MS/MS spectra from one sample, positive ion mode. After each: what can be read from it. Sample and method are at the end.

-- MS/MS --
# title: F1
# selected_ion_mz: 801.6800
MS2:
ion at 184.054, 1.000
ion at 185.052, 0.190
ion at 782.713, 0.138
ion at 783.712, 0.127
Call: Ion formula probably C46H94N2O6P+. Another ion of the same compound would help confirm this. Much of the strong signal is not assigned to this ion. Observed at 22.9 min.

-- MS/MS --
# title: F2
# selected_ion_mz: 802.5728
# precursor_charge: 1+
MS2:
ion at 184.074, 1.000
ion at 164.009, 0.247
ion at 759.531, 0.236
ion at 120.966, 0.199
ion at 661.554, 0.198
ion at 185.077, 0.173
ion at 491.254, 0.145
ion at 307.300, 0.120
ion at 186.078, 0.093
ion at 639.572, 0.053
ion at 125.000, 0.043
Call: Ion formula probably C45H82NNaO7P+. Likely class: Glycerophospholipids. Another ion of the same compound would help confirm this. Observed at 22.8 min.
Peak formulas, by exact mass: 164.009 C2H8NNaO4P+; 307.300 C21H39O+; 491.254 C25H41NaO6P+; 639.572 C43H75O3+; 759.531 C43H77NaO7P+

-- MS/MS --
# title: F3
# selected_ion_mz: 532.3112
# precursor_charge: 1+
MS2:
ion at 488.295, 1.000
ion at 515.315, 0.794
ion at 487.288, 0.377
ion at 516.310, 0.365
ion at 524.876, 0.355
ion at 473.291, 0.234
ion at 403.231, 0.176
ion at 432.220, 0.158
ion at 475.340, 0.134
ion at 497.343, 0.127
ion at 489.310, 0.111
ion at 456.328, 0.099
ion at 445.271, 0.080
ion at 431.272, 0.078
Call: Ion formula probably C26H46NO10+. Observed at 5.7 min.

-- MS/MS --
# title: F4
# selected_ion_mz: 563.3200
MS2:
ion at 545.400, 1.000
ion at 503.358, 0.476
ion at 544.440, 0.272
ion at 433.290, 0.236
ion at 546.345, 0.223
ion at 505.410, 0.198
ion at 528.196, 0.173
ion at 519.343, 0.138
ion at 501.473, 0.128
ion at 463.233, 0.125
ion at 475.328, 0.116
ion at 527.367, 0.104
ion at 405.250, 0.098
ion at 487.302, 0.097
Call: Ion formula probably C31H47O9+. A better scan would help confirm this. Observed at 11.6 min.

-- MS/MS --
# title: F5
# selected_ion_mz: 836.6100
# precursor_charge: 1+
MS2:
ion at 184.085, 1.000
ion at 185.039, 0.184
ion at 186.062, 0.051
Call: Ion formula probably C48H85NO8P+. What was isolated is the M+2 isotope of that ion. Observed at 20.3 min.

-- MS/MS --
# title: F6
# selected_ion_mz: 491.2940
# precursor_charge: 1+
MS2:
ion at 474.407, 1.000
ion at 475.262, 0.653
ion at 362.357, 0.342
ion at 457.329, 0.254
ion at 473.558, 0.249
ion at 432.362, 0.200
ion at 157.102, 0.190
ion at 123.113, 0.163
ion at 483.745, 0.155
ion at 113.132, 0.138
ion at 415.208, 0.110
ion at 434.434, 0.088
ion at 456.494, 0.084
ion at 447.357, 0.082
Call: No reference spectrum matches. Formula: undetermined. Low-mass fragments fit 157.102 C12H13+, 113.132 C8H17+. Observed at 12.1 min.

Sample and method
Species: Homo sapiens
Acquired on: LTQ Velos ETD
Material: blood plasma
Clinical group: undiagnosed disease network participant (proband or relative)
Method: LC-MS/MS lipidomics, positive mode
Data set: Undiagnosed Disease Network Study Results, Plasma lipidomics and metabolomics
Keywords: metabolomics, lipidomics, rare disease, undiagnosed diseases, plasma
